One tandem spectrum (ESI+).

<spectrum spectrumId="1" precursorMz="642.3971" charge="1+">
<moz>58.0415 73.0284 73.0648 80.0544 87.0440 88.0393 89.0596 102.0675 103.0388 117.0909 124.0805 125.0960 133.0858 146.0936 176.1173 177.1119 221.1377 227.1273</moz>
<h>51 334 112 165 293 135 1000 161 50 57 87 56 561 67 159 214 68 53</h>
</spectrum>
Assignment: By mass alone: 133.0858 C6H13O3+, 125.0960 C8H13O+, 117.0909 C6H13O2+, 103.0388 C4H7O3+, 89.0596 C4H9O2+, 88.0393 C3H6NO2+, 87.0440 C4H7O2+, 73.0648 C4H9O+, 73.0284 C3H5O2+. Tentative formulas, best first: C35H57NNaO8+, score 0.20. Eluted at 5.4 min.

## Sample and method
Source given for the study: built environment
MS platform: Q Exactive
Study design: Surfaces in office, research and teaching buildings were swabbed to profile the chemical makeup of the built environment. The design compares building types and surface materials, with blanks, pooled QC and standards as controls.
Sample metadata: setting: office building; surface location: couch_Rarmrest; method: C18 positive ESI Q Exactive Plus; material: wood surface swab; extract: 50% ethanol
Study: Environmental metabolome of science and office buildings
